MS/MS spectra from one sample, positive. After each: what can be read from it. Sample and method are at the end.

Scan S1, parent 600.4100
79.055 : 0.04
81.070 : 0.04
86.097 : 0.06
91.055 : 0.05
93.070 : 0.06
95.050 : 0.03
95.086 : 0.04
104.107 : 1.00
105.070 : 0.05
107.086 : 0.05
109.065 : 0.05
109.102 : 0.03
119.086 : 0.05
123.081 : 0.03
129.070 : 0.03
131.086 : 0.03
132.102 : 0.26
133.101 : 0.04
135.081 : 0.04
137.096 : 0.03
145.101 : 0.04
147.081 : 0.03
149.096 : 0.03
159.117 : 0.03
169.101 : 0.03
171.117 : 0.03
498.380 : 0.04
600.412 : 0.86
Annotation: Formula candidates: C32H58NO9+ 0.70. Assuming C32H58NO9+: peaks explained: 498.380 C28H52NO6+, 133.101 C10H13+, 119.086 C9H11+, 109.065 C7H9O+, 107.086 C8H11+, 105.070 C8H9+, 95.086 C7H11+, 93.070 C7H9+, 91.055 C7H7+, 81.070 C6H9+, 79.055 C6H7+. It comes off at 10.9 min.

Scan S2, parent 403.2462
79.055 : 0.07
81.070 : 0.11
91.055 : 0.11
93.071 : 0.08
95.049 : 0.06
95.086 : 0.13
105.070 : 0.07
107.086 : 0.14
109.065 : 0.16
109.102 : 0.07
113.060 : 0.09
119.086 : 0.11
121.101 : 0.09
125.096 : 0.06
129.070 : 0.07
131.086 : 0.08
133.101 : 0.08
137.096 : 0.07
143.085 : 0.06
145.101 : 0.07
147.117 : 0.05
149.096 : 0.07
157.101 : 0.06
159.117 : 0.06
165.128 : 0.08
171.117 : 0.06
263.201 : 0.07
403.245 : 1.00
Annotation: Best ion formula, uncertain: C22H36NaO5+. This ion alone may not settle the call. Confidence 0.57. It comes off at 10.9 min.
Annotated peaks: 79.055 C6H7+ | 81.070 C6H9+ | 91.055 C7H7+ | 93.071 C7H9+ | 95.049 C6H7O+ | 95.086 C7H11+ | 105.070 C8H9+ | 107.086 C8H11+ | 109.065 C7H9O+ | 109.102 C8H13+ | 113.060 C6H9O2+ | 119.086 C9H11+ | 121.101 C9H13+ | 125.096 C8H13O+ | 129.070 C10H9+ | 131.086 C10H11+ | 133.101 C10H13+ | 137.096 C9H13O+ | 143.085 C11H11+ | 145.101 C11H13+ | 147.117 C11H15+ | 149.096 C10H13O+ | 157.101 C12H13+ | 159.117 C12H15+ | 165.128 C11H17O+ | 171.117 C13H15+ | 263.201 C17H27O2+ loss of C5H9NaO3 | 403.245 C22H36NaO5+ precursor

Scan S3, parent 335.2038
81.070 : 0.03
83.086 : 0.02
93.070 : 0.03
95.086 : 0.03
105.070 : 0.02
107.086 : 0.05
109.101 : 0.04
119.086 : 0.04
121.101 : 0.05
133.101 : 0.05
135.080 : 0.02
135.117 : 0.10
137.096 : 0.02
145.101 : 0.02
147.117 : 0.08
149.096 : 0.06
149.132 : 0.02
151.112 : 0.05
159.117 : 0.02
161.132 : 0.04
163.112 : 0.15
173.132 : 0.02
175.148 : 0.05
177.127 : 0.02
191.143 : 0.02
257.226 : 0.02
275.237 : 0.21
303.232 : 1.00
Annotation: Formula candidates: C20H31O2S+ 0.36. Fragments with one fitting formula: 163.112 C11H15O+, 151.112 C10H15O+, 149.096 C10H13O+, 147.117 C11H15+, 135.117 C10H15+, 133.101 C10H13+. It comes off at 10.9 min.

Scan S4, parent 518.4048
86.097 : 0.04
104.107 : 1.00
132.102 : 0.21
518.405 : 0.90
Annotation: Tentatively LDGCC 18:0, CCCCCCCCCCCCCCCCCC(=O)OCC(O)COC(OCC[N+](C)(C)C)C(=O)[O-] or a related isomer (C28H55NO7, [M+H]+). Confidence 0.61. It comes off at 11.0 min.
Annotated peaks: 86.097 C5H12N+ | 104.107 C5H14NO+ | 132.102 C6H14NO2+ | 518.405 C28H56NO7+ precursor
Structure candidates for C28H55NO7 [M+H]+, most likely first: LDGCC 18:0, CCCCCCCCCCCCCCCCCC(=O)OCC(O)COC(OCC[N+](C)(C)C)C(=O)[O-], p=61% | none of these, p=39%

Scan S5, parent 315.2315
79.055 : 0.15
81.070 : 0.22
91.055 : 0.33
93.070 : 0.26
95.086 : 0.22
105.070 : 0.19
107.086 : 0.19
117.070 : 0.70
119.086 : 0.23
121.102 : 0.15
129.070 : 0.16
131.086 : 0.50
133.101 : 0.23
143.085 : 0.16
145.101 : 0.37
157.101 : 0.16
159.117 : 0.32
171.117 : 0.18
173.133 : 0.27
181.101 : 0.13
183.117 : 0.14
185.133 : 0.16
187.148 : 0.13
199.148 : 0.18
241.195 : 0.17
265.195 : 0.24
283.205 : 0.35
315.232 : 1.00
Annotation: Tentatively the lipid FA 20:5;O methyl ester (C21H32O3, [M+H-H2O]+). Confidence 0.84. It comes off at 11.2 min.
Annotated peaks: 79.055 C6H7+ | 81.070 C6H9+ | 91.055 C7H7+ | 93.070 C7H9+ | 95.086 C7H11+ | 105.070 C8H9+ | 107.086 C8H11+ | 117.070 C9H9+ loss of C12H22O2 | 119.086 C9H11+ loss of C12H20O2 | 121.102 C9H13+ loss of C12H18O2 | 129.070 C10H9+ loss of C11H22O2 | 131.086 C10H11+ loss of C11H20O2 | 133.101 C10H13+ loss of C11H18O2 | 143.085 C11H11+ loss of C10H20O2 | 145.101 C11H13+ loss of C10H18O2 | 157.101 C12H13+ loss of C9H18O2 | 159.117 C12H15+ loss of C9H16O2 | 171.117 C13H15+ loss of C8H16O2 | 173.133 C13H17+ loss of C8H14O2 | 183.117 C14H15+ loss of C7H16O2 | 185.133 C14H17+ loss of C7H14O2 | 187.148 C14H19+ loss of C7H12O2 | 199.148 C15H19+ loss of C6H12O2 | 241.195 C18H25+ loss of C3H6O2 | 265.195 C20H25+ loss of CH6O2 | 283.205 C20H27O+ loss of CH4O | 315.232 C21H31O2+ precursor

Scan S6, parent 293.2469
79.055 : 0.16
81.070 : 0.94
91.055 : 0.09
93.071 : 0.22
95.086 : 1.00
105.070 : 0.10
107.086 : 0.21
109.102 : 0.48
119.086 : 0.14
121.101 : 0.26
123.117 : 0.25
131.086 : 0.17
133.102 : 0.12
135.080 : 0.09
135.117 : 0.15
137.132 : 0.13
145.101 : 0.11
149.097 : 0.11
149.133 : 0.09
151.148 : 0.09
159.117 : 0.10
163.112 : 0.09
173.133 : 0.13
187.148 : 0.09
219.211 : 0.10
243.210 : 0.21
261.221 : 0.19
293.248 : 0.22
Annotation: Tentatively the lipid FA 18:3 methyl ester (C19H32O2, [M+H]+). Confidence 0.53. It comes off at 11.4 min.
Annotated peaks: 79.055 C6H7+ | 81.070 C6H9+ | 91.055 C7H7+ | 93.071 C7H9+ | 95.086 C7H11+ loss of C12H22O2 | 105.070 C8H9+ loss of C11H24O2 | 107.086 C8H11+ loss of C11H22O2 | 109.102 C8H13+ loss of C11H20O2 | 119.086 C9H11+ loss of C10H22O2 | 121.101 C9H13+ loss of C10H20O2 | 123.117 C9H15+ loss of C10H18O2 | 131.086 C10H11+ loss of C9H22O2 | 133.102 C10H13+ loss of C9H20O2 | 135.080 C9H11O+ loss of C10H22O | 135.117 C10H15+ loss of C9H18O2 | 137.132 C10H17+ loss of C9H16O2 | 145.101 C11H13+ loss of C8H20O2 | 149.097 C10H13O+ loss of C9H20O | 149.133 C11H17+ loss of C8H16O2 | 151.148 C11H19+ loss of C8H14O2 | 159.117 C12H15+ loss of C7H18O2 | 163.112 C11H15O+ loss of C8H18O | 219.211 C16H27+ loss of C3H6O2 | 243.210 C18H27+ loss of CH6O2 | 261.221 C18H29O+ loss of CH4O | 293.248 C19H33O2+ precursor

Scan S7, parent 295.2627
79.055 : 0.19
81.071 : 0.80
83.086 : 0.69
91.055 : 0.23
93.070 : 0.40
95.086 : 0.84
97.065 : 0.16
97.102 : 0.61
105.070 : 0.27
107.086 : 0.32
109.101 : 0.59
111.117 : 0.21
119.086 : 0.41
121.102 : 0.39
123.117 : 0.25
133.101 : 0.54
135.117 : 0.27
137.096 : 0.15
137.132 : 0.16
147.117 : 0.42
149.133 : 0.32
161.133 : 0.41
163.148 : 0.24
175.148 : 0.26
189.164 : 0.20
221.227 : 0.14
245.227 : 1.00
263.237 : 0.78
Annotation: Tentatively the lipid FA 18:1;O methyl ester (C19H36O3, [M+H-H2O]+). Confidence 0.64. It comes off at 11.6 min.
Annotated peaks: 79.055 C6H7+ | 81.071 C6H9+ | 83.086 C6H11+ | 91.055 C7H7+ | 93.070 C7H9+ | 95.086 C7H11+ | 97.065 C6H9O+ loss of C13H26O | 97.102 C7H13+ loss of C12H22O2 | 105.070 C8H9+ loss of C11H26O2 | 107.086 C8H11+ loss of C11H24O2 | 109.101 C8H13+ loss of C11H22O2 | 111.117 C8H15+ loss of C11H20O2 | 119.086 C9H11+ loss of C10H24O2 | 121.102 C9H13+ loss of C10H22O2 | 123.117 C9H15+ loss of C10H20O2 | 133.101 C10H13+ loss of C9H22O2 | 135.117 C10H15+ loss of C9H20O2 | 137.096 C9H13O+ loss of C10H22O | 137.132 C10H17+ loss of C9H18O2 | 147.117 C11H15+ loss of C8H20O2 | 149.133 C11H17+ loss of C8H18O2 | 161.133 C12H17+ loss of C7H18O2 | 163.148 C12H19+ loss of C7H16O2 | 221.227 C16H29+ loss of C3H6O2 | 245.227 C18H29+ loss of CH6O2 | 263.237 C18H31O+ loss of CH4O

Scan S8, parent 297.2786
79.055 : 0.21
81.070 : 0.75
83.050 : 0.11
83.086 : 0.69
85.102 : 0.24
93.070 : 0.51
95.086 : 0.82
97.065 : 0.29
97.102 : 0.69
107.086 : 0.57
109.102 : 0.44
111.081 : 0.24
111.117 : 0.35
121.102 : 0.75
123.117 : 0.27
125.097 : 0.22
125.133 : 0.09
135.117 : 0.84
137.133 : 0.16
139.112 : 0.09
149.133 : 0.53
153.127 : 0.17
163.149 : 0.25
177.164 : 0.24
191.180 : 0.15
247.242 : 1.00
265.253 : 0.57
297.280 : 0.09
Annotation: Likely formula C19H36O2 ([M+H]+, ion C19H37O2+). Likely class: Fatty Acyls. Confidence 0.84. It comes off at 12.0 min.
Annotated peaks: 79.055 C6H7+ | 81.070 C6H9+ | 83.050 C5H7O+ | 83.086 C6H11+ | 85.102 C6H13+ | 93.070 C7H9+ | 95.086 C7H11+ | 97.065 C6H9O+ | 97.102 C7H13+ | 107.086 C8H11+ loss of C11H26O2 | 109.102 C8H13+ loss of C11H24O2 | 111.081 C7H11O+ loss of C12H26O | 111.117 C8H15+ loss of C11H22O2 | 121.102 C9H13+ loss of C10H24O2 | 123.117 C9H15+ loss of C10H22O2 | 125.097 C8H13O+ loss of C11H24O | 125.133 C9H17+ loss of C10H20O2 | 135.117 C10H15+ loss of C9H22O2 | 137.133 C10H17+ loss of C9H20O2 | 139.112 C9H15O+ loss of C10H22O | 149.133 C11H17+ loss of C8H20O2 | 153.127 C10H17O+ loss of C9H20O | 163.149 C12H19+ loss of C7H18O2 | 247.242 C18H31+ loss of CH6O2 | 265.253 C18H33O+ loss of CH4O | 297.280 C19H37O2+ precursor

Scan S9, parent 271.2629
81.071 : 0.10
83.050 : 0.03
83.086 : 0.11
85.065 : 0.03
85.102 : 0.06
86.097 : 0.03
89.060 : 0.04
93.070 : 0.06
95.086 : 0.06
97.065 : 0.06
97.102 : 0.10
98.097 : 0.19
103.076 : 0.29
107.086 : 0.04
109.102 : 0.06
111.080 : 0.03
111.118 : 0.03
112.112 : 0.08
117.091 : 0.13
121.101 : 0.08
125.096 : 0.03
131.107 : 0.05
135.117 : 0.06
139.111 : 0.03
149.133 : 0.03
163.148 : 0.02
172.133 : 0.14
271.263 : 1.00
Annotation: Fragments with one fitting formula: 131.107 C7H15O2+, 117.091 C6H13O2+, 103.076 C5H11O2+, 97.102 C7H13+, 89.060 C4H9O2+, 85.102 C6H13+. It comes off at 12.1 min.

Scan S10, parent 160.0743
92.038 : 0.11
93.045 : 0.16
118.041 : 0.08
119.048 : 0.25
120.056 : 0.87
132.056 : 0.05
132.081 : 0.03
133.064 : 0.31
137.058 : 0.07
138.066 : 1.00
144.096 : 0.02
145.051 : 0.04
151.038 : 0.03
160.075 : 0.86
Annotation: Neutral losses: HCN to 133.064. Fragments with one fitting formula: 120.056 C6H6N3+, 118.041 C6H4N3+, 93.045 C5H5N2+. It comes off at 13.0 min.

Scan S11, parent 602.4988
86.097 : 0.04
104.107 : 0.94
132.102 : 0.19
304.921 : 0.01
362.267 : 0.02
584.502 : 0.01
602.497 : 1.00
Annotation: Best ion formula, uncertain: C34H68NO7+. Confidence 0.67. It comes off at 13.0 min.
Annotated peaks: 86.097 C5H12N+ | 104.107 C5H14NO+ | 132.102 C6H14NO2+ | 602.497 C34H68NO7+ precursor

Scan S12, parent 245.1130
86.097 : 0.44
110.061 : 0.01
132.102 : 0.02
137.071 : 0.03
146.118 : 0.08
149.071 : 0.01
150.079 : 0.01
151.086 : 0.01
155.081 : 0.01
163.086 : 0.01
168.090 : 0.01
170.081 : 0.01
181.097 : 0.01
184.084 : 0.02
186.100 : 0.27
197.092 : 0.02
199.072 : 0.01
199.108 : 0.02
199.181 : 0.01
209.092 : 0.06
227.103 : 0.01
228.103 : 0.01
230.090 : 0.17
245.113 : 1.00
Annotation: [M+H]+ of C10H16N2O5, probably palythine, COC1C(=N)CC(O)(CO)CC1=NCC(=O)O. Likely class: Carboxylic acids and derivatives. Confidence 0.86. It comes off at 13.0 min.
Annotated peaks: 86.097 C5H12N+ loss of C5H5NO5 | 132.102 C6H14NO2+ loss of C4H3NO3 | 137.071 C7H9N2O+ loss of C3H8O4 | 146.118 C7H16NO2+ loss of C3HNO3 | 199.108 C9H15N2O3+ loss of CH2O2 | 209.092 C10H13N2O3+ loss of 2 H2O | 230.090 C9H14N2O5+• | 245.113 C10H17N2O5+ precursor
Structure candidates for C10H16N2O5 [M+H]+, most likely first: palythine, COC1C(=N)CC(O)(CO)CC1=NCC(=O)O, p=86% | none of these, p=14%

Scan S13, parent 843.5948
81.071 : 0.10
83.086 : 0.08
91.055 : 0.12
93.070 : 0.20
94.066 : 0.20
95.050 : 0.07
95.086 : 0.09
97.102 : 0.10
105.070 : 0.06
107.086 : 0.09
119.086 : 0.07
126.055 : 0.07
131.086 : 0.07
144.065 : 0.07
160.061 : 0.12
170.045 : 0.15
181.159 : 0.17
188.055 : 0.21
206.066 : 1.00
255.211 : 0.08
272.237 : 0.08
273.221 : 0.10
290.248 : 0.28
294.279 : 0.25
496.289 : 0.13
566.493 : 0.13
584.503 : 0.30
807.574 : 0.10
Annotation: Fragments with one fitting formula: 160.061 C6H10NO4+, 144.065 C6H10NO3+, 131.086 C10H11+, 126.055 C6H8NO2+, 119.086 C9H11+, 107.086 C8H11+, 105.070 C8H9+, 97.102 C7H13+, 95.086 C7H11+, 95.050 C6H7O+, 94.066 C6H8N+, 93.070 C7H9+, 91.055 C7H7+, 83.086 C6H11+. It comes off at 13.1 min.

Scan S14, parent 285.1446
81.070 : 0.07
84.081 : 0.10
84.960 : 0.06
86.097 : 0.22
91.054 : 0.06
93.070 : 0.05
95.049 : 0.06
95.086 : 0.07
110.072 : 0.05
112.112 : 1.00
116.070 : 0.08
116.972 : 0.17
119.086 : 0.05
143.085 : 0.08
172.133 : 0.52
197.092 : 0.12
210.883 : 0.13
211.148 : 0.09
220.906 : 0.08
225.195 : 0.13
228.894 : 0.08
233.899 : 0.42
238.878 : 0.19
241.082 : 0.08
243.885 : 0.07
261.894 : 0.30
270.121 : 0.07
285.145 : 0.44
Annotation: Fragments with one fitting formula: 172.133 C9H18NO2+, 143.085 C11H11+, 119.086 C9H11+, 116.070 C5H10NO2+, 112.112 C7H14N+, 110.072 C5H8N3+, 95.086 C7H11+, 95.049 C6H7O+, 93.070 C7H9+, 91.054 C7H7+, 86.097 C5H12N+, 84.081 C5H10N+, 81.070 C6H9+. It comes off at 13.1 min.

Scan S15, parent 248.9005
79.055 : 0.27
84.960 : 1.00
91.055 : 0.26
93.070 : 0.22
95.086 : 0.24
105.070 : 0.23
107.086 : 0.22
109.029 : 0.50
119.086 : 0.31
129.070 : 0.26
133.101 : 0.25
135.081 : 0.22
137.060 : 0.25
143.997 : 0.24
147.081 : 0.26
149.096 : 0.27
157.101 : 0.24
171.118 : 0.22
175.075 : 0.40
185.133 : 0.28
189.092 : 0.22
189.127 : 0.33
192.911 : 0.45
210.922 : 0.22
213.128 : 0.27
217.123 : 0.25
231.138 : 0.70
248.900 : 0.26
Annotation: Reads as inorganic or metal-containing ion. A better scan would help confirm this. Confidence 0.78. It comes off at 13.1 min.

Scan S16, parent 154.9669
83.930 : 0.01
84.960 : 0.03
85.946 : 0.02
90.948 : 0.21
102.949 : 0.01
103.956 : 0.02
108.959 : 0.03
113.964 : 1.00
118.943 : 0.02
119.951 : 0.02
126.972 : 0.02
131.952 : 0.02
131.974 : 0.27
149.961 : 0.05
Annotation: Reads as inorganic or metal-containing ion. Confidence 0.80. It comes off at 13.1 min.

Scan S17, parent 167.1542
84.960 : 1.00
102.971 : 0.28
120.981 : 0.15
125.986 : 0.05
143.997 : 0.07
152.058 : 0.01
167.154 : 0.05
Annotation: Reads as inorganic or metal-containing ion. A better scan would help confirm this. Confidence 0.78. It comes off at 13.1 min.

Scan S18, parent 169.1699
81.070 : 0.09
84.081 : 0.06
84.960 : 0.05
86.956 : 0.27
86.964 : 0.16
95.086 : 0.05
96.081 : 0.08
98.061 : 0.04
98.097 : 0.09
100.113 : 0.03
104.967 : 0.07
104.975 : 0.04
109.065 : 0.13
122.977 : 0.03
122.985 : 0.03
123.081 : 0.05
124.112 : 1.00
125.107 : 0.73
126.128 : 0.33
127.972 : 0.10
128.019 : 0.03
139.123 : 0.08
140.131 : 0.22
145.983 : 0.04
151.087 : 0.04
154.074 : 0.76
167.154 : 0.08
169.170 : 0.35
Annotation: Likely formula C10H20N2 ([M+H]+, ion C10H21N2+). Confidence 0.90. It comes off at 13.2 min.
Annotated peaks: 81.070 C6H9+ loss of C4H12N2 | 84.081 C5H10N+ loss of C5H11N | 95.086 C7H11+ loss of C3H10N2 | 96.081 C6H10N+ loss of C4H11N | 98.097 C6H12N+ loss of C4H9N | 124.112 C8H14N+ loss of C2H7N | 125.107 C7H13N2+ loss of C3H8 | 126.128 C8H16N+ loss of C2H5N | 139.123 C8H15N2+ loss of C2H6 | 169.170 C10H21N2+ precursor

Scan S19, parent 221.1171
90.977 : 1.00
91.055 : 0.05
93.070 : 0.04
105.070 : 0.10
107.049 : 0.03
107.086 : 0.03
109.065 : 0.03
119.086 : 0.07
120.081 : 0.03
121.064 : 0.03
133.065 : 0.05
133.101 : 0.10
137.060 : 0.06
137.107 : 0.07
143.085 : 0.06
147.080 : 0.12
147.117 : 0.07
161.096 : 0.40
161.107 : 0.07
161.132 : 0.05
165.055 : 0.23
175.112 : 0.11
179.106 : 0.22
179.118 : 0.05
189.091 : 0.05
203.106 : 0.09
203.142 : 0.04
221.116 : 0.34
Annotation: Composition C13H17O3+; not identified further. It comes off at 13.2 min.

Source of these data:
Source given for the study: environmental samples
MS platform: Q Exactive
Sample metadata: method: IODA acquisition, positive mode; material: seawater dissolved organic matter
Study: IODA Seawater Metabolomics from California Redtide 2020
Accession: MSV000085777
